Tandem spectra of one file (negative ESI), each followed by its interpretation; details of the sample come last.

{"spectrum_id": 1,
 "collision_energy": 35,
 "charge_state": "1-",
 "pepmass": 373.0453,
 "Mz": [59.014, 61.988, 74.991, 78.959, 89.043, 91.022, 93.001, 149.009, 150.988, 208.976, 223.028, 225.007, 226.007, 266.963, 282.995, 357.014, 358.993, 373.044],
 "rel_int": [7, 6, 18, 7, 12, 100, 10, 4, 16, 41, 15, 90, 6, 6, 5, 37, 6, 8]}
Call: Fragments with one fitting formula: 59.014 C2H3O2-. Candidate ion formulas, none certain: C11H17O12S- (82% of fragment height). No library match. Retention time: 1.0 min.

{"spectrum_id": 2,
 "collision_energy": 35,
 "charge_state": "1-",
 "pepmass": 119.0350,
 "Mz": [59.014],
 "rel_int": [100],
 "assignment": ["C2H3O2- loss of C2H4O2"]}
Call: Ion formula C4H7O4-; adduct and structure open. This ion alone may not settle the call. (p = 0.98) The spectrum may be mixed. Retention time: 1.1 min.

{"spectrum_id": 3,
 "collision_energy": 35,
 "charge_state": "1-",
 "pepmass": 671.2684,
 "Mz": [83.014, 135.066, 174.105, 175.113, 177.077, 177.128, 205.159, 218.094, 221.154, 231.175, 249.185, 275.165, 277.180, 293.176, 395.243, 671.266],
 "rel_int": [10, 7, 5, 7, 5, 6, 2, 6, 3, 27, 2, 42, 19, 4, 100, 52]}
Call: Fragments with one fitting formula: 135.066 C5H11O4-, 83.014 C4H3O2-. No formula scored well. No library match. Retention time: 1.1 min.

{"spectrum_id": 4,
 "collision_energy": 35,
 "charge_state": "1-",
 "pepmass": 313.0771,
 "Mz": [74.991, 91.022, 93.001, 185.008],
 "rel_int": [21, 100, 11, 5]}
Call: Candidate ion formulas, none certain: C15H13N4O2S- (85% of fragment height). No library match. Retention time: 1.1 min.

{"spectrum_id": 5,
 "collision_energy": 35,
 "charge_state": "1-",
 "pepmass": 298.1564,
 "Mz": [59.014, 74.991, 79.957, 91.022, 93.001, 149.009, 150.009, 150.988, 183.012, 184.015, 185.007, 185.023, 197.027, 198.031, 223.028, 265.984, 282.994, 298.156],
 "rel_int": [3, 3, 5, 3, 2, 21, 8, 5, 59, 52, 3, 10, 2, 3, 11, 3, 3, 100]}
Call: Ion formula C16H25O3S-; adduct and structure open. The selected precursor is its M+1 isotope peak. Retention time: 1.1 min.

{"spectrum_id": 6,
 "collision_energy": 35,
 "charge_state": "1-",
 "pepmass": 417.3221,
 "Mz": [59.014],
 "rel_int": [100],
 "assignment": ["C2H3O2-"]}
Call: Ion formula C23H45O6-; adduct and structure open. A better scan would help confirm this. (p = 0.95). Retention time: 1.1 min.

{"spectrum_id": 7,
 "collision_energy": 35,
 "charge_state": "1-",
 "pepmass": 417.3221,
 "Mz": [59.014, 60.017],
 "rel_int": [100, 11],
 "assignment": ["C2H3O2-", ""]}
Call: Ion formula C23H45O6-; adduct and structure open. (p = 0.97). Retention time: 1.1 min.

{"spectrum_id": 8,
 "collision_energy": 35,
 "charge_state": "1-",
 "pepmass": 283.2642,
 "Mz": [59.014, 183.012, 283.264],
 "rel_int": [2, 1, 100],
 "assignment": ["C2H3O2-", "", "C18H35O2- precursor"]}
Call: Ion formula C18H35O2-; adduct and structure open. A better scan would help confirm this. (p = 0.98). Retention time: 1.1 min.
Ranked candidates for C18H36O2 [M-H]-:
  Palmityl acetate, CCCCCCCCCCCCCCCCOC(C)=O, p=29%
  none of these, p=71%

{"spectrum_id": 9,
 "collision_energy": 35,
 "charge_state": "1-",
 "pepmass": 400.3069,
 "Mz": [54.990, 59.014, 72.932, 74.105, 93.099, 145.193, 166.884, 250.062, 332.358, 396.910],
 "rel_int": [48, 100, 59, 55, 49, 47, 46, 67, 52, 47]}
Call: Ion formula probably C22H42NO5-. Some main peaks are unassigned, so the spectrum may be mixed. Retention time: 1.1 min.

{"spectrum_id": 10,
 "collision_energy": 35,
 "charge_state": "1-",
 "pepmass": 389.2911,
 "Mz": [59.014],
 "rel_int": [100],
 "assignment": ["C2H3O2-"]}
Call: Ion formula probably C21H41O6-. (p = 0.82). Retention time: 1.1 min.

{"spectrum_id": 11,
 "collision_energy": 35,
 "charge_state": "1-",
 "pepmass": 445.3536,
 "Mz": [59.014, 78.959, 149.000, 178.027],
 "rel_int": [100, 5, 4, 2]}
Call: Fragments with one fitting formula: 59.014 C2H3O2-. Candidate ion formulas, none certain: C25H49O6- (75% of fragment height). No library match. Retention time: 1.1 min.

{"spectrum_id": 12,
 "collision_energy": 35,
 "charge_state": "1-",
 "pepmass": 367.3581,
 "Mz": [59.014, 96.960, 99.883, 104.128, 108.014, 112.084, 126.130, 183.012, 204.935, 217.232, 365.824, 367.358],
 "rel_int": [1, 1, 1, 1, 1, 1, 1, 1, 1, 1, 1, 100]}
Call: Ion formula probably C24H47O2-. Retention time: 1.1 min.

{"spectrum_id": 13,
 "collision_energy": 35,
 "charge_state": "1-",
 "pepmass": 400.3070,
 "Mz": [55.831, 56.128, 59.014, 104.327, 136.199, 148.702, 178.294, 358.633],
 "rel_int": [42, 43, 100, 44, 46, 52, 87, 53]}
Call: Ion formula C22H42NO5-; adduct and structure open. A better scan would help confirm this. Some main peaks are unassigned, so the spectrum may be mixed. Retention time: 1.1 min.

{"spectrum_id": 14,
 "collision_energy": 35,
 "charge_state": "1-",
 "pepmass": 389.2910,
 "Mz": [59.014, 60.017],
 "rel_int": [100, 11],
 "assignment": ["C2H3O2-", ""]}
Call: Ion formula probably C21H41O6-. (p = 0.82). Retention time: 1.1 min.

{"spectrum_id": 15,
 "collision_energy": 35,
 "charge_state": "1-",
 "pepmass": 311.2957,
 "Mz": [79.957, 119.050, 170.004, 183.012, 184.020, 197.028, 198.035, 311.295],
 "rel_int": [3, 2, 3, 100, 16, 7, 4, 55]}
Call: Ion formula probably C20H39O2-. The spectrum may be mixed. Retention time: 1.1 min.

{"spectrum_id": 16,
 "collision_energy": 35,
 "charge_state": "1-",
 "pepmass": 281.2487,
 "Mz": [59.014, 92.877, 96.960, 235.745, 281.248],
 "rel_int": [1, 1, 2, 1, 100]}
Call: Ion formula probably C18H33O2-. Retention time: 1.1 min.

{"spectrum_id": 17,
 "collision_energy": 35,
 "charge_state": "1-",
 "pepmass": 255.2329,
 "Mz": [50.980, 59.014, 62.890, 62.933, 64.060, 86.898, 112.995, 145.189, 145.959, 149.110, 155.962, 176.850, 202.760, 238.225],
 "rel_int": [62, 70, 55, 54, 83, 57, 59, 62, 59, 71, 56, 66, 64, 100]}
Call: Ion formula probably C16H31O2-. Some main peaks are unassigned, so the spectrum may be mixed. Retention time: 1.1 min.

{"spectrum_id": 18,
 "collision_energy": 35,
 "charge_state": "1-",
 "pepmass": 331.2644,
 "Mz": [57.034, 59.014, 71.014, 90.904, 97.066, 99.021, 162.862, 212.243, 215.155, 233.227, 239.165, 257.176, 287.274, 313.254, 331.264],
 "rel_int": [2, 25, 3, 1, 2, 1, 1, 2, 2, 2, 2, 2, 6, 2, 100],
 "assignment": ["C3H5O-", "C2H3O2-", "C3H3O2-", "", "C6H9O-", "", "", "", "", "C17H29- loss of C5H6O2", "", "", "C21H35- loss of CO2", "", "C22H35O2- precursor"]}
Call: Tentatively the lipid FA 22:4 (C22H36O2, [M-H]-). (p = 0.54). Retention time: 1.1 min.

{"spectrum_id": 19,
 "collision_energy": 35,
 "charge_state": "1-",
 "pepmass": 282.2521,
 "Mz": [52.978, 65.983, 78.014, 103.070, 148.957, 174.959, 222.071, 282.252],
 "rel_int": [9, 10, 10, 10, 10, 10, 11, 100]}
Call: Ion formula probably C18H33O2-. The selected precursor is its M+1 isotope peak. Retention time: 1.1 min.

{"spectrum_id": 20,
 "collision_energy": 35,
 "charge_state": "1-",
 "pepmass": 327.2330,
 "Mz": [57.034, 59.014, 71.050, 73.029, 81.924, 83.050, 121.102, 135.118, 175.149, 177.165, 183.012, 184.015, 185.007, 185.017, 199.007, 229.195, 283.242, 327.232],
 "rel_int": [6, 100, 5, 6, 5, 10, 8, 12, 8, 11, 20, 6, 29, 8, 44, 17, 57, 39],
 "assignment": ["C3H5O-", "C2H3O2-", "C4H7O-", "C3H5O2-", "", "C5H7O-", "C9H13-", "C10H15-", "C13H19-", "C13H21-", "", "", "", "", "", "C17H25- loss of C5H6O2", "C21H31- loss of CO2", "C22H31O2- precursor"]}
Call: Tentatively the lipid FA 22:6 (C22H32O2, [M-H]-). (p = 0.68). Retention time: 1.1 min.

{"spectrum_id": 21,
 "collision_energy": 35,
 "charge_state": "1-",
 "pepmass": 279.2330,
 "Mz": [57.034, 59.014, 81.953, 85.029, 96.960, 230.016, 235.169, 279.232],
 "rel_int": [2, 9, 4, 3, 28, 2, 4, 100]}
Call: Ion formula C18H31O2-; adduct and structure open. May be an in-source fragment. Retention time: 1.1 min.

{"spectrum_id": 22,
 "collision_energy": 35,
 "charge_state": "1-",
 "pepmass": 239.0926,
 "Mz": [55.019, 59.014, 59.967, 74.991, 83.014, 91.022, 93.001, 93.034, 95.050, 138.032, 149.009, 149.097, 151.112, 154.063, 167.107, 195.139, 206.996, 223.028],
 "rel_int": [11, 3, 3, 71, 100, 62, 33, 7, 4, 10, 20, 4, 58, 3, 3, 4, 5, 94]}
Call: Ion C12H15O5-, likely [M-H]- of C12H16O5; structure open. Some main peaks are unassigned, so the spectrum may be mixed. The spectrum may be mixed. Retention time: 1.2 min.

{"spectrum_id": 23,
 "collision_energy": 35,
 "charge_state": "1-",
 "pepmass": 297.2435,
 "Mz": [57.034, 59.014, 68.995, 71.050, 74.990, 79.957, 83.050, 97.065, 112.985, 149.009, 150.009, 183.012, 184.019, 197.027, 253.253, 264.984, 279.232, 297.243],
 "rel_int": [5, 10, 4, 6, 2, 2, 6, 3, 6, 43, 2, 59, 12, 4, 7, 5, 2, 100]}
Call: Ion C18H33O3-, likely [M-H]- of C18H34O3; structure open. Retention time: 1.2 min.

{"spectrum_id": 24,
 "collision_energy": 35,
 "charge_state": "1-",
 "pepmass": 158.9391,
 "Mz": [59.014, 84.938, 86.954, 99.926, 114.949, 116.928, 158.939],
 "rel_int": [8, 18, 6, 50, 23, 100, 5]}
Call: Likely inorganic or metal-containing ion. (p = 0.80). Retention time: 1.2 min.

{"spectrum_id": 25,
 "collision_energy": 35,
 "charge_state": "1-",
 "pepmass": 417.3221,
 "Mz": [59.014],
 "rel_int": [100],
 "assignment": ["C2H3O2-"]}
Call: Ion formula C23H45O6-; adduct and structure open. A better scan would help confirm this. (p = 0.95). Retention time: 1.2 min.

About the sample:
Species: Homo sapiens
Instrument: Thermo Orbitrap Fusion Lumos Tribrid
Preparation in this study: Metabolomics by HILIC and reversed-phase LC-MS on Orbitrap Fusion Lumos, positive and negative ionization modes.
Sample: treatment: rapamycin (mTOR inhibitor); method: HILIC negative mode; health: leukemia, short-term responder to CD19 CAR T therapy; material: CAR-T cells
Data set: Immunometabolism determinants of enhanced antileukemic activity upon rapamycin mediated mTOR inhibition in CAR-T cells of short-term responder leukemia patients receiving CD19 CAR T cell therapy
